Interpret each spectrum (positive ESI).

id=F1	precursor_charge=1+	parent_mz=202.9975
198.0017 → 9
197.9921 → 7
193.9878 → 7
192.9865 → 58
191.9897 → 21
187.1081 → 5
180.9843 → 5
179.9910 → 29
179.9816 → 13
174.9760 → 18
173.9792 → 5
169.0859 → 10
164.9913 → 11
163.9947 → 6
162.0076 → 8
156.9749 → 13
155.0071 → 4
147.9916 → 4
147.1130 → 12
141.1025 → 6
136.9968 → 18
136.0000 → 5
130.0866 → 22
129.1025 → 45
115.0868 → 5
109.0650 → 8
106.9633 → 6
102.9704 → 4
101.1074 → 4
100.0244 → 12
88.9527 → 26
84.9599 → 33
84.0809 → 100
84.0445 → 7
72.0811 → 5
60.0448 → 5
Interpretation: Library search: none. No confident formula. Observed at 12 s.

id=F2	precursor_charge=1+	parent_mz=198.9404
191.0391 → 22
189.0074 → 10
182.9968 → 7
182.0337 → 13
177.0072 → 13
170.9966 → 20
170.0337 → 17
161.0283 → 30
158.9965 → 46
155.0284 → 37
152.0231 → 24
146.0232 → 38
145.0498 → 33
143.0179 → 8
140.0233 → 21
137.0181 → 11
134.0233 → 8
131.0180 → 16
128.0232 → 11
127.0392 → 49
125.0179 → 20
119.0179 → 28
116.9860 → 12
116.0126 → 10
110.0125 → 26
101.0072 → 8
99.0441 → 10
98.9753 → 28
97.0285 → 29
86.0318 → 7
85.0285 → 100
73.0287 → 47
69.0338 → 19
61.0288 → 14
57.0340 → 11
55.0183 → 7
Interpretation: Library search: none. No confident formula. Observed at 14 s.

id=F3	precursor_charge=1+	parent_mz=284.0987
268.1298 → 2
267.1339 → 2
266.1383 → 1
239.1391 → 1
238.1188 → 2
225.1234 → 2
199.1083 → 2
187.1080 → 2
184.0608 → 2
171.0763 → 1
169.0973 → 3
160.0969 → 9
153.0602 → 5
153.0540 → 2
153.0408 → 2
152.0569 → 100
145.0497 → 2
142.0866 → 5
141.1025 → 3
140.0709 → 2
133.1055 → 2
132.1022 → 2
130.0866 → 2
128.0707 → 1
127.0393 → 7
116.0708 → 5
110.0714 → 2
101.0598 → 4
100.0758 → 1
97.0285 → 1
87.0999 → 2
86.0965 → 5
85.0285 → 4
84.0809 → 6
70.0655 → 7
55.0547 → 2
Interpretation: C10H14N5O5+; most likely C10H13N5O5 as [M+H]+. No structure assigned. (p = 0.86). Observed at 23 s.
Possible structures for C10H13N5O5 [M+H]+ (probability): Guanosine, Nc1nc2c(ncn2C2OC(CO)C(O)C2O)c(=O)[nH]1: 10%; Crotonoside, Nc1nc(O)nc2c1ncn2C1OC(CO)C(O)C1O: 5%; something else: 85%

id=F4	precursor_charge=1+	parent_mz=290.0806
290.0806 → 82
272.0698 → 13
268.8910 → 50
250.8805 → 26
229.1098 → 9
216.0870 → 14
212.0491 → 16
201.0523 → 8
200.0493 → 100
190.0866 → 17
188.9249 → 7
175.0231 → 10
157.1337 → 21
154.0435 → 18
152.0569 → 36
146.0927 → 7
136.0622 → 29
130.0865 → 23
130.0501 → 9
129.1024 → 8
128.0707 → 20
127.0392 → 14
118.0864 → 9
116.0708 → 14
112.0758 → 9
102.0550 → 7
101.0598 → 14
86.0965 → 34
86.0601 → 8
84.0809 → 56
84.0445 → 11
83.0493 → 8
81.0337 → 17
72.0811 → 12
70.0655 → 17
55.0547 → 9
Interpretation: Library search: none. No confident formula. Neutral losses: H2O to 272.0698. Fragments with one fitting formula: 130.0865 C6H12NO2+, 128.0707 C6H10NO2+, 127.0392 C6H7O3+, 116.0708 C5H10NO2+, 86.0965 C5H12N+, 84.0809 C5H10N+, 81.0337 C5H5O+, 70.0655 C4H8N+. Often a marker: 86.0965 (leucine or isoleucine immonium), 84.0809 (lysine or pipecolate immonium), 70.0655 (proline immonium); isomers are possible. Observed at 26 s.

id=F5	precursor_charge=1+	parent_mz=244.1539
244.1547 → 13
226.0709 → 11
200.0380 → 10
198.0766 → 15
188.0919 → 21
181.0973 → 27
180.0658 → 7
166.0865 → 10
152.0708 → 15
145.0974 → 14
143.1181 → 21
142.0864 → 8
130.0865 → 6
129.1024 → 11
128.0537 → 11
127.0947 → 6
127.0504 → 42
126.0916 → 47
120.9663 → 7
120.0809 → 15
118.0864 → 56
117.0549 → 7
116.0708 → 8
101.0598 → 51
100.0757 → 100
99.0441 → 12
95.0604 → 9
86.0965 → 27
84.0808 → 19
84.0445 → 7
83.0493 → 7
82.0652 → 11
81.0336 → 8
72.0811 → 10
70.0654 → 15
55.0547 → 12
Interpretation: Tentative composition C12H22NO4+. (p = 0.84). Observed at 29 s.

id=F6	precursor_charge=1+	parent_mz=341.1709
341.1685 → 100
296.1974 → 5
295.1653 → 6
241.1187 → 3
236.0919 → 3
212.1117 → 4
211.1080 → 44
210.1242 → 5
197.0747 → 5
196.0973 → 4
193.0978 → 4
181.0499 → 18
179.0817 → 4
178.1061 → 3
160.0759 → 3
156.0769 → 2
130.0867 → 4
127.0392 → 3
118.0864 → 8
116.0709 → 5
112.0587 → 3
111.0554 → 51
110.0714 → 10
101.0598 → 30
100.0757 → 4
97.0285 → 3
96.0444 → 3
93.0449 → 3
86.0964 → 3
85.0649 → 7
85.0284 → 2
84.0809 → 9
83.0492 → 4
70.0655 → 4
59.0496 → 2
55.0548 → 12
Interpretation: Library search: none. Tentative formulas, best first: C16H25N2O6+ (score 0.89, explains 84%). The first would be C16H24N2O6 as [M+H]+. Neutral losses: CH2O2 to 295.1653. Fragments with one fitting formula: 118.0864 C5H12NO2+, 116.0709 C5H10NO2+, 111.0554 C5H7N2O+, 101.0598 C5H9O2+, 85.0649 C5H9O+, 84.0809 C5H10N+, 55.0548 C4H7+. Often a marker: 84.0809 (lysine or pipecolate immonium); isomers are possible. Observed at 46 s.

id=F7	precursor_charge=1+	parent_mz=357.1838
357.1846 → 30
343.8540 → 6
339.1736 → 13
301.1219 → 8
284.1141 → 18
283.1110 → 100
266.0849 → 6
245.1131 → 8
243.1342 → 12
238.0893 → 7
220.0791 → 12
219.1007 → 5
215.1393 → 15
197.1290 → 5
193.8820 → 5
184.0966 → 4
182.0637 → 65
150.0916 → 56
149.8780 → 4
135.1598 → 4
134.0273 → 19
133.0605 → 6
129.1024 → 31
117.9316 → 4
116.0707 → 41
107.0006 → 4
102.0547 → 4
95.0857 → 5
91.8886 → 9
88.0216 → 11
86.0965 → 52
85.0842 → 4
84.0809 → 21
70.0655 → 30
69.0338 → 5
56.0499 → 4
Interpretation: C17H29N2O4S+; most likely C17H28N2O4S as [M+H]+. No structure assigned. (p = 0.76). Observed at 60 s.

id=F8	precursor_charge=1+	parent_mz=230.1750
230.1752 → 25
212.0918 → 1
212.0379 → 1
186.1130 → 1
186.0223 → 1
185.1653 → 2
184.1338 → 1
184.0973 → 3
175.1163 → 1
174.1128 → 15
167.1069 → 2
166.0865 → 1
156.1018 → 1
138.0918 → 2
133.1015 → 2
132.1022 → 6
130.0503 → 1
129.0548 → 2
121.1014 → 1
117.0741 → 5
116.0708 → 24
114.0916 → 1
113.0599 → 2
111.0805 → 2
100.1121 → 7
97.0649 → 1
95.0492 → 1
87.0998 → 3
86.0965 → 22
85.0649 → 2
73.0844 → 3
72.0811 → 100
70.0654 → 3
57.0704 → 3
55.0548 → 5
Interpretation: C12H24NO3+; most likely C12H23NO3 as [M+H]+. No structure assigned. Likely class: Carboxylic acids and derivatives. (p = 0.90). Observed at 66 s.

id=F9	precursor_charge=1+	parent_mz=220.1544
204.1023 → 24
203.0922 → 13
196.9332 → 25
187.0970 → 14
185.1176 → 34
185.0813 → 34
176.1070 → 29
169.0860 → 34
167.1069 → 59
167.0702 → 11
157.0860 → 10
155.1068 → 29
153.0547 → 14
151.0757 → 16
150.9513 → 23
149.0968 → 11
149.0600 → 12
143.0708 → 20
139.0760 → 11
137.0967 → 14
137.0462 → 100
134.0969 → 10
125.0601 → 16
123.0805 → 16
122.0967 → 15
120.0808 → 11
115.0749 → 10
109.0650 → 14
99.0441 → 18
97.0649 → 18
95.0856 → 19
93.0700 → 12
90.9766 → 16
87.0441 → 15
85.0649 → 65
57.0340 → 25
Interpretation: The ion is C10H22NO4+. (p = 0.91). Observed at 75 s.

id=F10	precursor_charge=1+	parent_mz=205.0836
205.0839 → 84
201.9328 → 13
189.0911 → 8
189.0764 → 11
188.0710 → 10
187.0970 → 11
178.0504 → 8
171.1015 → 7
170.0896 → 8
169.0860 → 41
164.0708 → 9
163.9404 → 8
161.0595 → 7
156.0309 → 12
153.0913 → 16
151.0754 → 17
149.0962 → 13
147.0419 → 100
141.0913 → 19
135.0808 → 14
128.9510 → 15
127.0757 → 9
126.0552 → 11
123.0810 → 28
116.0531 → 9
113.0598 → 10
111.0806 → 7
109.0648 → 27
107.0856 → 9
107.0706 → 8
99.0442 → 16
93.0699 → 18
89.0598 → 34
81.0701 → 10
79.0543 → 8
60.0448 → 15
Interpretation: Fragment formulas: 169.0860 C9H13O3+, 147.0419 C7H8NaO2+. Tentative composition C10H14NaO3+. (p = 0.83). Observed at 83 s.

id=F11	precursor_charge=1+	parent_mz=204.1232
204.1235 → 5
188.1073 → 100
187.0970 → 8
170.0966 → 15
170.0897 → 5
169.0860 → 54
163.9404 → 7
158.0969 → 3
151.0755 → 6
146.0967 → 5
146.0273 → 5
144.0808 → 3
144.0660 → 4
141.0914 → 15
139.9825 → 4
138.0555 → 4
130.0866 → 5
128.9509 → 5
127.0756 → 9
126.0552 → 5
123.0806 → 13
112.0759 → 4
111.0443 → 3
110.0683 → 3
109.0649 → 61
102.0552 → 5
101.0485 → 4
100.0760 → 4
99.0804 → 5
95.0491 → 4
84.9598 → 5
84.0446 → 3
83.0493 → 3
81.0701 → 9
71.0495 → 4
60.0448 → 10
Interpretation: Fragment formulas: 169.0860 C9H13O3+, 141.0914 C8H13O2+, 123.0806 C8H11O+, 109.0649 C7H9O+. The ion is C9H18NO4+. (p = 0.95). Observed at 96 s.

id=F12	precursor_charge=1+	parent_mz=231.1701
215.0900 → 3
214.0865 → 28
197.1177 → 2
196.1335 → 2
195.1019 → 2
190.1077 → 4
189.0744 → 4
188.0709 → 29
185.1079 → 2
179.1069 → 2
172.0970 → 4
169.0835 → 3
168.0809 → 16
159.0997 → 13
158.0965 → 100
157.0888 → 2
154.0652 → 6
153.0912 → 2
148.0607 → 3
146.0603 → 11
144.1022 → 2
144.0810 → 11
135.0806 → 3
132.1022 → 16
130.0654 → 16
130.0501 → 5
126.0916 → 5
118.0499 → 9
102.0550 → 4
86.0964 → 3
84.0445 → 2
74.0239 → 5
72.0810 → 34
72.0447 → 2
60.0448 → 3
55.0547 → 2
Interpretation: Fragment formulas: 132.1022 C6H14NO2+, 72.0810 C4H10N+. C11H23N2O3+; most likely C11H22N2O3 as [M+H]+. No structure assigned. Some main peaks are unassigned, so the spectrum may be mixed. Observed at 123 s.

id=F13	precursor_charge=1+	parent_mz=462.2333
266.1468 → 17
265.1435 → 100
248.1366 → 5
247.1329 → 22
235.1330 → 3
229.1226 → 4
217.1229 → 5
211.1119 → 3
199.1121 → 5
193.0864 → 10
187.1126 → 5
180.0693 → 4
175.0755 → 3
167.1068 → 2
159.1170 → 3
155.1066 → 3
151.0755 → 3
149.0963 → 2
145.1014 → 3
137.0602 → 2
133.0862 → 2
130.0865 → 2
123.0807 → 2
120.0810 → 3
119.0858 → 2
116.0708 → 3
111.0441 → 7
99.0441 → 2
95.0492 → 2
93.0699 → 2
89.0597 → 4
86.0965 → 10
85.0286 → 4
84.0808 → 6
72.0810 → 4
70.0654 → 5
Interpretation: [M+NH4]+ of C21H32O10; a weak lead is dihydrophaseic acid 4-O-glucoside, CC(C=CC1(O)C2(C)COC1(C)CC(OC1OC(CO)C(O)C(O)C1O)C2)=CC(=O)O or something close to it. Likely class: Prenol lipids. (p = 0.65). Observed at 150 s.
Possible structures for C21H32O10 [M+NH4]+ (probability): dihydrophaseic acid 4-O-glucoside, CC(C=CC1(O)C2(C)COC1(C)CC(OC1OC(CO)C(O)C(O)C1O)C2)=CC(=O)O: 21%; CC1C2(OC3OC(CO)C(O)C(O)C3O)CC34CC(=O)OC3(CC(O)C4C)C1(C)CO2: 11%; something else: 68%

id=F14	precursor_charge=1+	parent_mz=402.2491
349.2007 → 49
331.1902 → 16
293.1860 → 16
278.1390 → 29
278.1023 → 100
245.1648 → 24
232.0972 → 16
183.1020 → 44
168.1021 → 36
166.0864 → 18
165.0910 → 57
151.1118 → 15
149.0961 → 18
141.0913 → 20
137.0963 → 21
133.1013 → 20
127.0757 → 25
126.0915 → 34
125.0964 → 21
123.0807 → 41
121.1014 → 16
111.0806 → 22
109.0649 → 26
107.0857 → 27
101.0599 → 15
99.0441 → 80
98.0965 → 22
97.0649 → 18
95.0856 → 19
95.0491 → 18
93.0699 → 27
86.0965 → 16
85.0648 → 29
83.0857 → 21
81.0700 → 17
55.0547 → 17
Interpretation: Tentative composition C20H36NO7+. (p = 0.63). Observed at 211 s.

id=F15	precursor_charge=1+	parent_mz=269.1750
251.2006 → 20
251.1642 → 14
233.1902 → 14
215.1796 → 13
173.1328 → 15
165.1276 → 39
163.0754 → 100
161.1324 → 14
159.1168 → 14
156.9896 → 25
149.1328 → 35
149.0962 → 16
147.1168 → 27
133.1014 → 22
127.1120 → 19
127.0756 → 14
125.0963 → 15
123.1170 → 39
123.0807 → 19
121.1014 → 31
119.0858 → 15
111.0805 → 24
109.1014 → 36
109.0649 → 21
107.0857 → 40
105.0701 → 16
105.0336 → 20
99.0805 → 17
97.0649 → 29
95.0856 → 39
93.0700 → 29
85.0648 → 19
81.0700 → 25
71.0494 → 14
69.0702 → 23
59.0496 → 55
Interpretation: C15H25O4+; most likely C15H24O4 as [M+H]+. No structure assigned. (p = 0.93). Observed at 234 s.

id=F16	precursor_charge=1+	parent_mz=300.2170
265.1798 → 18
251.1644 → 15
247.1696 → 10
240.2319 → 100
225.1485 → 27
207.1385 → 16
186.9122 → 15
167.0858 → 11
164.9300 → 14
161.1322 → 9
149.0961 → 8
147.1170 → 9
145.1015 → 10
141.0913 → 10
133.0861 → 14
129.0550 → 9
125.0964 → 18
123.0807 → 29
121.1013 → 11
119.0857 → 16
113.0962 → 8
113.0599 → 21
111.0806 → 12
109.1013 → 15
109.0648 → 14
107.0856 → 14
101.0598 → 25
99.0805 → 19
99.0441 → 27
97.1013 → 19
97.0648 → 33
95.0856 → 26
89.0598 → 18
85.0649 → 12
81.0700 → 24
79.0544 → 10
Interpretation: Assigned ions: 225.1485 C13H21O3+, 123.0807 C8H11O+, 101.0598 C5H9O2+, 99.0441 C5H7O2+, 97.0648 C6H9O+, 95.0856 C7H11+. Tentative composition C16H30NO4+. (p = 0.86). Observed at 256 s.

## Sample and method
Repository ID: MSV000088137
